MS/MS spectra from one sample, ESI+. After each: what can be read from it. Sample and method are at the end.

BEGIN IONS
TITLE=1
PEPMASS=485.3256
107.0855 52 C8H11+
109.1012 51 C8H13+
121.1011 77 C9H13+
133.1011 72 C10H13+
135.1167 57 C10H15+
187.1479 58 C14H19+
189.1637 57 C14H21+
203.1793 54 C15H23+
323.2731 79 C24H35+
421.3098 100 C29H41O2+ (loss of CH2O2 + H2O)
END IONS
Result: C30H45O5+; most likely C30H44O5 as [M+H]+. No structure assigned. Estimated probability 0.82.

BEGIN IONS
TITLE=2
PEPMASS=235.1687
69.0699 33 C5H9+
93.0699 32 C7H9+
95.0854 14 C7H11+
133.1010 28 C10H13+
139.0753 100 C8H11O2+ (loss of C7H12)
151.0752 47 C9H11O2+ (loss of C6H12)
165.0908 21 C10H13O2+ (loss of C5H10)
179.1061 12 C11H15O2+ (loss of C4H8)
189.1636 15 C14H21+ (loss of CH2O2)
235.1692 24 C15H23O2+ (precursor)
END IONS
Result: C15H23O2+; most likely C15H22O2 as [M+H]+. No structure assigned. Estimated probability 0.75.

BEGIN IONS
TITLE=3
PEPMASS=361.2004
69.0700 3
81.0699 7 C6H9+
95.0855 6 C7H11+
123.1167 2
159.0439 22 C10H7O2+
177.0545 32 C10H9O3+
203.1065 4
207.0650 100 C11H11O4+
221.0808 4 C12H13O4+
247.0963 11 C14H15O4+
END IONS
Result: [M+H]+ of C21H28O5; best candidate, uncertain: COc1c(C)c2c(c(O)c1CC=C(C)CCCC(C)C(C)=O)C(=O)OC2. Likely class: Isocoumarans. Estimated probability 0.64.
Structure candidates for C21H28O5 [M+H]+, most likely first: COc1c(C)c2c(c(O)c1CC=C(C)CCCC(C)C(C)=O)C(=O)OC2, p=0.64 | COc1c(C)c2c(c(O)c1CC=C(C)CCC=C(C)CCO)C(=O)OC2, p=0.12 | none of these, p=0.24

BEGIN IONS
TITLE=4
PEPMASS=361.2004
69.0699 2
81.0699 3
95.0856 4
123.1166 3
159.0440 3
177.0544 5 C10H9O3+
207.0650 100 C11H11O4+
221.0804 5 C12H13O4+
235.0958 1
247.0962 16 C14H15O4+
END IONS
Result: [M+H]+ of C21H28O5; best candidate, uncertain: COc1c(C)c2c(c(O)c1CC=C(C)CCCC(C)C(C)=O)C(=O)OC2. Likely class: Isocoumarans. Estimated probability 0.65.
Structure candidates for C21H28O5 [M+H]+, most likely first: COc1c(C)c2c(c(O)c1CC=C(C)CCCC(C)C(C)=O)C(=O)OC2, p=0.65 | COc1c(C)c2c(c(O)c1CC=C(C)CCC=C(C)CCO)C(=O)OC2, p=0.12 | none of these, p=0.23

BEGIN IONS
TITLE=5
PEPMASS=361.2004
79.0542 6 C6H7+
81.0698 12 C6H9+
91.0542 34 C7H7+
95.0855 5 C7H11+
103.0542 33 C8H7+
131.0490 10 C9H7O+
159.0438 100 C10H7O2+
177.0544 98 C10H9O3+
179.0703 6 C10H11O3+
207.0650 35 C11H11O4+
END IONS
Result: Tentatively COc1c(C)c2c(c(O)c1CC=C(C)CCC=C(C)CCO)C(=O)OC2 or a related isomer (C21H28O5, [M+H]+). Estimated probability 0.51.
Structure candidates for C21H28O5 [M+H]+, most likely first: COc1c(C)c2c(c(O)c1CC=C(C)CCCC(C)C(C)=O)C(=O)OC2, p=0.30 | COc1c(C)c2c(c(O)c1CC=C(C)CCC=C(C)CCO)C(=O)OC2, p=0.23 | none of these, p=0.47

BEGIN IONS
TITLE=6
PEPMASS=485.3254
107.0855 52 C8H11+
109.1010 56 C8H13+
121.1011 80 C9H13+
133.1010 77 C10H13+
135.1166 62 C10H15+
147.1166 55 C11H15+
187.1479 61 C14H19+
189.1637 53 C14H21+
323.2729 77 C24H35+
421.3096 100 C29H41O2+ (loss of CH2O2 + H2O)
END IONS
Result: C30H45O5+; most likely C30H44O5 as [M+H]+. No structure assigned. Estimated probability 0.82.

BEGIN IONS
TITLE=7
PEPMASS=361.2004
69.0701 2
81.0698 3
95.0855 4
109.1009 1
123.1166 3
159.0439 3
177.0544 5 C10H9O3+
207.0649 100 C11H11O4+
221.0807 5 C12H13O4+
247.0961 16 C14H15O4+
END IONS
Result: [M+H]+ of C21H28O5; best candidate, uncertain: COc1c(C)c2c(c(O)c1CC=C(C)CCCC(C)C(C)=O)C(=O)OC2. Likely class: Isocoumarans. Estimated probability 0.65.
Structure candidates for C21H28O5 [M+H]+, most likely first: COc1c(C)c2c(c(O)c1CC=C(C)CCCC(C)C(C)=O)C(=O)OC2, p=0.65 | COc1c(C)c2c(c(O)c1CC=C(C)CCC=C(C)CCO)C(=O)OC2, p=0.12 | none of these, p=0.23

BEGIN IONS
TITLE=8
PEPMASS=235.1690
69.0699 46 C5H9+
79.0542 20 C6H7+
93.0699 48 C7H9+
95.0855 17 C7H11+
105.0698 18 C8H9+
119.0854 15 C9H11+
133.1010 34 C10H13+
139.0752 100 C8H11O2+ (loss of C7H12)
151.0752 55 C9H11O2+ (loss of C6H12)
165.0909 31 C10H13O2+ (loss of C5H10)
END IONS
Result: C15H23O2+; most likely C15H22O2 as [M+H]+. No structure assigned. Estimated probability 0.75.

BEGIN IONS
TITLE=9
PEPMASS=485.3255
109.1013 61 C8H13+
121.1011 67 C9H13+
133.1011 69 C10H13+
135.1168 56 C10H15+
147.1170 57 C11H15+
187.1484 67 C14H19+
189.1632 63 C14H21+
323.2724 82 C24H35+
369.2799 53 C25H37O2+
421.3098 100 C29H41O2+ (loss of CH2O2 + H2O)
END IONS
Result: C30H45O5+; most likely C30H44O5 as [M+H]+. No structure assigned. Estimated probability 0.82.

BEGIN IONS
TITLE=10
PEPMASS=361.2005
79.0544 5 C6H7+
81.0699 12 C6H9+
91.0543 32 C7H7+
103.0542 30 C8H7+
131.0488 10 C9H7O+
159.0439 100 C10H7O2+
177.0545 95 C10H9O3+
179.0701 5 C10H11O3+
207.0651 31 C11H11O4+
215.2137 5
END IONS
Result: Tentatively COc1c(C)c2c(c(O)c1CC=C(C)CCC=C(C)CCO)C(=O)OC2 or a related isomer (C21H28O5, [M+H]+). Estimated probability 0.51.
Structure candidates for C21H28O5 [M+H]+, most likely first: COc1c(C)c2c(c(O)c1CC=C(C)CCCC(C)C(C)=O)C(=O)OC2, p=0.30 | COc1c(C)c2c(c(O)c1CC=C(C)CCC=C(C)CCO)C(=O)OC2, p=0.23 | none of these, p=0.47

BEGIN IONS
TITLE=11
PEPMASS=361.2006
69.0699 2
81.0700 3
95.0855 3
123.1170 2
159.0436 2
177.0546 6 C10H9O3+
207.0650 100 C11H11O4+
215.2071 2
221.0807 5 C12H13O4+
247.0964 16 C14H15O4+
END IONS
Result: [M+H]+ of C21H28O5; best candidate, uncertain: COc1c(C)c2c(c(O)c1CC=C(C)CCCC(C)C(C)=O)C(=O)OC2. Likely class: Isocoumarans. Estimated probability 0.64.
Structure candidates for C21H28O5 [M+H]+, most likely first: COc1c(C)c2c(c(O)c1CC=C(C)CCCC(C)C(C)=O)C(=O)OC2, p=0.64 | COc1c(C)c2c(c(O)c1CC=C(C)CCC=C(C)CCO)C(=O)OC2, p=0.12 | none of these, p=0.24

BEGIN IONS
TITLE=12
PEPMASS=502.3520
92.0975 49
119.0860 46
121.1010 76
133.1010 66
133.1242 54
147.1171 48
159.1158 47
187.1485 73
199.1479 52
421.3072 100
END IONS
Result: Ion formula C30H48NO5+; adduct and structure open. This ion alone may not settle the call.

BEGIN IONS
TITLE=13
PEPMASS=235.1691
69.0699 48 C5H9+
79.0542 20 C6H7+
93.0698 44 C7H9+
95.0855 15 C7H11+
107.0855 15 C8H11+
119.0854 15 C9H11+
133.1011 31 C10H13+
139.0752 100 C8H11O2+ (loss of C7H12)
151.0752 51 C9H11O2+ (loss of C6H12)
165.0908 30 C10H13O2+ (loss of C5H10)
END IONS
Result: C15H23O2+; most likely C15H22O2 as [M+H]+. No structure assigned. Estimated probability 0.75.

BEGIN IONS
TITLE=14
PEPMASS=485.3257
107.0857 49 C8H11+
121.1012 69 C9H13+
133.1012 56 C10H13+
135.1168 58 C10H15+
147.1167 50 C11H15+
187.1478 47 C14H19+
189.1631 50 C14H21+
203.1796 52 C15H23+
323.2732 100 C24H35+
421.3088 94
END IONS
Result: C30H45O5+; most likely C30H44O5 as [M+H]+. No structure assigned. Estimated probability 0.82.

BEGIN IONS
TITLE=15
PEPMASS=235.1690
69.0700 45 C5H9+
79.0543 19 C6H7+
93.0699 47 C7H9+
95.0855 20 C7H11+
105.0697 19 C8H9+
107.0855 16 C8H11+
133.1013 33 C10H13+
139.0752 100 C8H11O2+ (loss of C7H12)
151.0753 47 C9H11O2+ (loss of C6H12)
165.0910 24 C10H13O2+ (loss of C5H10)
END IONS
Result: C15H23O2+; most likely C15H22O2 as [M+H]+. No structure assigned. Estimated probability 0.75.

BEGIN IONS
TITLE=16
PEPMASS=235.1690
69.0699 19 C5H9+
93.0698 17 C7H9+
133.1012 16 C10H13+
139.0753 100 C8H11O2+ (loss of C7H12)
151.0754 36 C9H11O2+ (loss of C6H12)
161.0956 8 C11H13O+ (loss of C4H10O)
165.0909 16 C10H13O2+ (loss of C5H10)
179.1061 12 C11H15O2+ (loss of C4H8)
189.1633 12 C14H21+ (loss of CH2O2)
235.1691 46 C15H23O2+ (precursor)
END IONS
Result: C15H23O2+; most likely C15H22O2 as [M+H]+. No structure assigned. Estimated probability 0.75.

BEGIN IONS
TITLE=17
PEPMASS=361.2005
67.0542 4 C5H7+
81.0698 6 C6H9+
91.0542 33 C7H7+
95.0857 7 C7H11+
103.0542 29 C8H7+
131.0490 10 C9H7O+
159.0439 100 C10H7O2+
177.0544 89 C10H9O3+
207.0648 26 C11H11O4+
215.2170 5
END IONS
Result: Tentatively COc1c(C)c2c(c(O)c1CC=C(C)CCC=C(C)CCO)C(=O)OC2 or a related isomer (C21H28O5, [M+H]+). Estimated probability 0.51.
Structure candidates for C21H28O5 [M+H]+, most likely first: COc1c(C)c2c(c(O)c1CC=C(C)CCCC(C)C(C)=O)C(=O)OC2, p=0.30 | COc1c(C)c2c(c(O)c1CC=C(C)CCC=C(C)CCO)C(=O)OC2, p=0.23 | none of these, p=0.47

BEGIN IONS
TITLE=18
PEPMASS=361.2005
81.0698 2
95.0855 4
109.1011 2
123.1167 4 C9H15+
159.0441 2
177.0546 4 C10H9O3+
207.0650 100 C11H11O4+
215.2093 3
221.0800 4 C12H13O4+
247.0963 12 C14H15O4+
END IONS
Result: [M+H]+ of C21H28O5; best candidate, uncertain: COc1c(C)c2c(c(O)c1CC=C(C)CCCC(C)C(C)=O)C(=O)OC2. Likely class: Isocoumarans. Estimated probability 0.65.
Structure candidates for C21H28O5 [M+H]+, most likely first: COc1c(C)c2c(c(O)c1CC=C(C)CCCC(C)C(C)=O)C(=O)OC2, p=0.65 | COc1c(C)c2c(c(O)c1CC=C(C)CCC=C(C)CCO)C(=O)OC2, p=0.12 | none of these, p=0.23

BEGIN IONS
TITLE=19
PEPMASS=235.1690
69.0699 39 C5H9+
79.0540 18 C6H7+
93.0699 44 C7H9+
133.1008 35 C10H13+
139.0753 100 C8H11O2+ (loss of C7H12)
151.0752 44 C9H11O2+ (loss of C6H12)
165.0910 26 C10H13O2+ (loss of C5H10)
179.1065 21 C11H15O2+ (loss of C4H8)
215.2087 26
235.1689 20 C15H23O2+ (precursor)
END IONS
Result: C15H23O2+; most likely C15H22O2 as [M+H]+. No structure assigned. Estimated probability 0.75.

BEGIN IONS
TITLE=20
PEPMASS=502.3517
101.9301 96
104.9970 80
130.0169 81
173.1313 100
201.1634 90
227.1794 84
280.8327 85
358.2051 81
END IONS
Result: Best ion formula, uncertain: C30H48NO5+. This ion alone may not settle the call.

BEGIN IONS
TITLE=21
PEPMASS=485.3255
121.1012 67 C9H13+
133.1009 80 C10H13+
135.1168 85 C10H15+
147.1168 93 C11H15+
173.1306 49
187.1475 68 C14H19+
189.1624 57
203.1790 65 C15H23+
323.2740 87 C24H35+
421.3099 100 C29H41O2+ (loss of CH2O2 + H2O)
END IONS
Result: Best ion formula, uncertain: C30H45O5+. Estimated probability 0.64.

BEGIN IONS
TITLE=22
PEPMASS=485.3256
81.0702 39 C6H9+
93.0702 73 C7H9+
95.0853 40 C7H11+
105.0701 72 C8H9+
107.0857 38 C8H11+
119.0857 78 C9H11+
133.1010 41 C10H13+
215.1974 63
215.2224 100
304.2546 34
END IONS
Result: Best ion formula, uncertain: C30H45O5+. Estimated probability 0.84.

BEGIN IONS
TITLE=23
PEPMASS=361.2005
51.9006 1
69.0697 2
81.0699 3
95.0853 3
159.0438 18 C10H7O2+
177.0544 31 C10H9O3+
203.1073 2
207.0650 100 C11H11O4+
221.0810 2
247.0961 8 C14H15O4+
END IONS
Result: [M+H]+ of C21H28O5; best candidate, uncertain: COc1c(C)c2c(c(O)c1CC=C(C)CCCC(C)C(C)=O)C(=O)OC2. Likely class: Isocoumarans. Estimated probability 0.65.
Structure candidates for C21H28O5 [M+H]+, most likely first: COc1c(C)c2c(c(O)c1CC=C(C)CCCC(C)C(C)=O)C(=O)OC2, p=0.65 | COc1c(C)c2c(c(O)c1CC=C(C)CCC=C(C)CCO)C(=O)OC2, p=0.12 | none of these, p=0.23

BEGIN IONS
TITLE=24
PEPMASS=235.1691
57.0702 6 C4H9+
69.0700 15 C5H9+
93.0703 17 C7H9+
133.1015 8 C10H13+
139.0752 66 C8H11O2+ (loss of C7H12)
151.0753 29 C9H11O2+ (loss of C6H12)
165.0918 5 C10H13O2+ (loss of C5H10)
179.1067 23 C11H15O2+ (loss of C4H8)
189.1639 6 C14H21+ (loss of CH2O2)
235.1692 100 C15H23O2+ (precursor)
END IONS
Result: C15H23O2+; most likely C15H22O2 as [M+H]+. No structure assigned. Estimated probability 0.74.

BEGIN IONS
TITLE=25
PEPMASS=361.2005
67.0545 7 C5H7+
69.0703 5 C5H9+
81.0698 7 C6H9+
91.0541 35 C7H7+
103.0542 34 C8H7+
159.0438 100 C10H7O2+
177.0547 96 C10H9O3+
207.0647 42 C11H11O4+
215.2149 31
297.0629 5
END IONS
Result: Tentatively COc1c(C)c2c(c(O)c1CC=C(C)CCC=C(C)CCO)C(=O)OC2 or a related isomer (C21H28O5, [M+H]+). Estimated probability 0.51.
Structure candidates for C21H28O5 [M+H]+, most likely first: COc1c(C)c2c(c(O)c1CC=C(C)CCCC(C)C(C)=O)C(=O)OC2, p=0.30 | COc1c(C)c2c(c(O)c1CC=C(C)CCC=C(C)CCO)C(=O)OC2, p=0.23 | none of these, p=0.47

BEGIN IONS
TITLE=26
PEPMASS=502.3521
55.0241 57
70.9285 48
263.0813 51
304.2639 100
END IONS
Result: Best ion formula, uncertain: C30H48NO5+. This ion alone may not settle the call.

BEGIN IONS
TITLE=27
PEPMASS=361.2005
81.0699 6 C6H9+
95.0853 2
159.0442 24 C10H7O2+
177.0548 30 C10H9O3+
179.0697 2
207.0650 100 C11H11O4+
221.0801 3
247.0968 11 C14H15O4+
END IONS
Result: [M+H]+ of C21H28O5; best candidate, uncertain: COc1c(C)c2c(c(O)c1CC=C(C)CCCC(C)C(C)=O)C(=O)OC2. Likely class: Isocoumarans. Estimated probability 0.65.
Structure candidates for C21H28O5 [M+H]+, most likely first: COc1c(C)c2c(c(O)c1CC=C(C)CCCC(C)C(C)=O)C(=O)OC2, p=0.65 | COc1c(C)c2c(c(O)c1CC=C(C)CCC=C(C)CCO)C(=O)OC2, p=0.12 | none of these, p=0.23

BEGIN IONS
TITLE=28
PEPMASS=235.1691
57.0701 21 C4H9+
93.0701 20 C7H9+
133.1006 13 C10H13+
139.0750 100 C8H11O2+ (loss of C7H12)
151.0751 61 C9H11O2+ (loss of C6H12)
165.0912 15 C10H13O2+ (loss of C5H10)
179.1070 39 C11H15O2+ (loss of C4H8)
215.1952 21
215.2201 56
235.1696 40 C15H23O2+ (precursor)
END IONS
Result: C15H23O2+; most likely C15H22O2 as [M+H]+. No structure assigned. Estimated probability 0.71.

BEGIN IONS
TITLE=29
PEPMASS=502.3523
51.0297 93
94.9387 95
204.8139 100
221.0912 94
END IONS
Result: Best ion formula, uncertain: C30H48NO5+. This ion alone may not settle the call. Some main peaks are unassigned, so the spectrum may be mixed.

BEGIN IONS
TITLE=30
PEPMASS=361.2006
86.9056 2
95.0858 2
123.1161 2
136.0222 2
177.0543 4
207.0648 100 C11H11O4+
221.0806 3
247.0960 13 C14H15O4+
END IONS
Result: [M+H]+ of C21H28O5; best candidate, uncertain: COc1c(C)c2c(c(O)c1CC=C(C)CCCC(C)C(C)=O)C(=O)OC2. Likely class: Isocoumarans. Estimated probability 0.64.
Structure candidates for C21H28O5 [M+H]+, most likely first: COc1c(C)c2c(c(O)c1CC=C(C)CCCC(C)C(C)=O)C(=O)OC2, p=0.64 | COc1c(C)c2c(c(O)c1CC=C(C)CCC=C(C)CCO)C(=O)OC2, p=0.12 | none of these, p=0.24
